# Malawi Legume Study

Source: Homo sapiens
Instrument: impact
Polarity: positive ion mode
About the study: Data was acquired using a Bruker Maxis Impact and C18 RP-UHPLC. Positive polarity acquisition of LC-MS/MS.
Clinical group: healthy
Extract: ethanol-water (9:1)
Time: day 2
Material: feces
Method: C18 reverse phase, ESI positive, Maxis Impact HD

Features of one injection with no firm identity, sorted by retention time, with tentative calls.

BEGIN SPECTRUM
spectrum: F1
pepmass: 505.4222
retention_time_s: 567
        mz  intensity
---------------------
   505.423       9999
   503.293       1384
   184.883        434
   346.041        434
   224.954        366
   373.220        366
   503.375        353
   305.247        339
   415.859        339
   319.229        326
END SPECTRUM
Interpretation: Ion formula probably C30H58NaO4+. This ion alone may not settle the call.

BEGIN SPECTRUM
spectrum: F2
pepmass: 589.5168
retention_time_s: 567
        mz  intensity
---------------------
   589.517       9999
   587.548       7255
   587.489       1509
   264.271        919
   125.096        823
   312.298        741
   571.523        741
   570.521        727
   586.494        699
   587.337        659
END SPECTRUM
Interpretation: Ion formula probably C36H70NaO4+. This scan alone may not settle the call.

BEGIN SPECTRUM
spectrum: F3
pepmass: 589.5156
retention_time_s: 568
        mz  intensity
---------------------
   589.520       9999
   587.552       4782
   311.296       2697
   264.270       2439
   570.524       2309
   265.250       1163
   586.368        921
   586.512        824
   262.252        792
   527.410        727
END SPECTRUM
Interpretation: Ion formula probably C36H70NaO4+. This scan alone may not settle the call.

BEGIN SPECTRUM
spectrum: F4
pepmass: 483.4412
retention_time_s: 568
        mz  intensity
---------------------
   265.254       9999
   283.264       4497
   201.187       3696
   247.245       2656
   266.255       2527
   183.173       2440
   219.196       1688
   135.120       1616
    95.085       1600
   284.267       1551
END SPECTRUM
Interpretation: [M+H]+ of C30H58O4; a weak lead is 12-dodecanoyloxyoctadecanoic acid, CCCCCCCCCCCC(=O)OC(CCCCCC)CCCCCCCCCCC(=O)O or something close to it. Likely class: Fatty Acyls. Estimated probability 0.52.
Assigned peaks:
95.085 C7H11+
201.187 C12H25O2+
219.196 C12H27O3+
265.254 C18H33O+
283.264 C18H35O2+
Ranked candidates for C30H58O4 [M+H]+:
FAHFA 30:0, CCCCCCCCCCCC(=O)OC(CCCCCCCCC)CCCCCCCC(=O)O: 10%
12-dodecanoyloxyoctadecanoic acid, CCCCCCCCCCCC(=O)OC(CCCCCC)CCCCCCCCCCC(=O)O: 10%
10-dodecanoyloxyoctadecanoic acid, CCCCCCCCCCCC(=O)OC(CCCCCCCC)CCCCCCCCC(=O)O: 4%
other: 76%

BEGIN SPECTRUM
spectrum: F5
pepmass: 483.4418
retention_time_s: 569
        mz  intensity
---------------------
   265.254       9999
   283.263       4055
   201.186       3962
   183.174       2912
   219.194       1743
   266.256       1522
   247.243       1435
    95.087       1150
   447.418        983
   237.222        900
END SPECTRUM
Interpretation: [M+H]+ of C30H58O4; a weak lead is 12-dodecanoyloxyoctadecanoic acid, CCCCCCCCCCCC(=O)OC(CCCCCC)CCCCCCCCCCC(=O)O or something close to it. Likely class: Fatty Acyls. Estimated probability 0.52.
Assigned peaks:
95.087 C7H11+
183.174 C12H23O+
201.186 C12H25O2+
237.222 C16H29O+
247.243 C18H31+
265.254 C18H33O+
283.263 C18H35O2+
Ranked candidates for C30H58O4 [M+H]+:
FAHFA 30:0, CCCCCCCCCCCC(=O)OC(CCCCCCCCC)CCCCCCCC(=O)O: 10%
12-dodecanoyloxyoctadecanoic acid, CCCCCCCCCCCC(=O)OC(CCCCCC)CCCCCCCCCCC(=O)O: 10%
10-dodecanoyloxyoctadecanoic acid, CCCCCCCCCCCC(=O)OC(CCCCCCCC)CCCCCCCCC(=O)O: 4%
other: 76%

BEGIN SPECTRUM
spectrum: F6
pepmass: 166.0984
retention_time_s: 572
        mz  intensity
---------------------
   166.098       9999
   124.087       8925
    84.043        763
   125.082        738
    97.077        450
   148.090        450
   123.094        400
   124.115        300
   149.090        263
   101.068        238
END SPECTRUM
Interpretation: C8H12N3O+; most likely C8H11N3O as [M+H]+. No structure assigned. This scan alone may not settle the call. Estimated probability 0.77.
Assigned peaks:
97.077 C5H9N2+ (loss of C3H3NO)
124.087 C6H10N3+ (loss of C2H2O)
166.098 C8H12N3O+ (precursor)
Ranked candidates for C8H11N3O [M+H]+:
N-(2,5-dimethylpyrimidin-4-yl)acetamide, CC(=O)Nc1nc(C)ncc1C (in silico): 7%
CC(=O)Nc1cnc(C)nc1C (in silico): 3%
CC(=O)Nc1nc(C)cnc1C (in silico): 3%
other: 87%

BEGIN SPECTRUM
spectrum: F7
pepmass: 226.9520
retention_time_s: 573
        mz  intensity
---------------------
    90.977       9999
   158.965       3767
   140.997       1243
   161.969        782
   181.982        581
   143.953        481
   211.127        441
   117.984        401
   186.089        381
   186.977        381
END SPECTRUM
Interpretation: Likely inorganic or metal-containing ion. Estimated probability 0.80.

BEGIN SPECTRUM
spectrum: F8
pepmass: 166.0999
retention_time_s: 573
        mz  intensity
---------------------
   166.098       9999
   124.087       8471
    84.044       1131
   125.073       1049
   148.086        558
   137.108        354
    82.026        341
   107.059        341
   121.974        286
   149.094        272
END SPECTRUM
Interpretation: C8H12N3O+; most likely C8H11N3O as [M+H]+. No structure assigned. Estimated probability 0.81.
Assigned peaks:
84.044 C4H6NO+ (loss of C4H6N2)
124.087 C6H10N3+ (loss of C2H2O)
148.086 C8H10N3+ (loss of H2O)
166.098 C8H12N3O+ (precursor)
Ranked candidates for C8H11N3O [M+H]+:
CC(=O)Nc1ccc(C)c(N)n1 (in silico): 8%
N-(2,4-diaminophenyl)acetamide, CC(=O)Nc1ccc(N)cc1N: 8%
CC(=O)Nc1nc(N)ccc1C (in silico): 4%
CC(=O)Nc1cc(C)cc(N)n1 (in silico): 4%
other: 76%

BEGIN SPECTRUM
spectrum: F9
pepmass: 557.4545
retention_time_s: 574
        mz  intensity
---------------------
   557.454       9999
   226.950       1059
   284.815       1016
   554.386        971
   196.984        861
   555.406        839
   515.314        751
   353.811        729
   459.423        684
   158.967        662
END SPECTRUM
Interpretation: Ion formula probably C34H62NaO4+. This ion alone may not settle the call.

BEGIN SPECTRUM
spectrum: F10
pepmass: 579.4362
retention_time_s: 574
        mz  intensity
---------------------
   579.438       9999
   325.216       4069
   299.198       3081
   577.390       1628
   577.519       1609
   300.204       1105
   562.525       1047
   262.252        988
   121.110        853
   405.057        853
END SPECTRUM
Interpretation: Ion formula probably C36H60NaO4+. This scan alone may not settle the call.

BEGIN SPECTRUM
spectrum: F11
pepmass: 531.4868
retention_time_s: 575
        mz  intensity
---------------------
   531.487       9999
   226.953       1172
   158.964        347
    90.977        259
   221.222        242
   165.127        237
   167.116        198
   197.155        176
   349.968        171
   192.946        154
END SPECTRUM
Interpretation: Ion formula probably C32H64N2NaO2+. This ion alone may not settle the call.

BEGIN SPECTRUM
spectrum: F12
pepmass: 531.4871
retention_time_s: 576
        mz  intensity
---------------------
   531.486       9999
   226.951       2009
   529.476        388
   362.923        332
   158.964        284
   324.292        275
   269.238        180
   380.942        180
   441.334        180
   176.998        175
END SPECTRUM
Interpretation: Composition C32H64N2NaO2+; not identified further. This ion alone may not settle the call.

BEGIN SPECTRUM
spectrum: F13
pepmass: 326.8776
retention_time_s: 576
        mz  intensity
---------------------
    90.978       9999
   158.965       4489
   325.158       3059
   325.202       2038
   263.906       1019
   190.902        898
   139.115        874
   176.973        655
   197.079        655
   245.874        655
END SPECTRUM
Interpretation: Likely salt cluster ion: C2H6O6Cl2Na4K+. This scan alone may not settle the call. Estimated probability 0.92.

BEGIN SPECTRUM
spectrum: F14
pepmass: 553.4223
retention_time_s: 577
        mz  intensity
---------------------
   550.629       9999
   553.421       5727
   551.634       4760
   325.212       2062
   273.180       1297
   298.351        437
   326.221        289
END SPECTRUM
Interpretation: Ion formula probably C34H58NaO4+. This scan alone may not settle the call. Much of the strong signal is not assigned to this ion.

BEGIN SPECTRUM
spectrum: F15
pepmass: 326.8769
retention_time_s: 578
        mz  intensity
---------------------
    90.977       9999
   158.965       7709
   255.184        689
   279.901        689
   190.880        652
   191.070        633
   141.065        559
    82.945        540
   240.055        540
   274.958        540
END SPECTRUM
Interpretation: Likely salt cluster ion: C2H6O6Cl2Na4K+. Estimated probability 0.94.
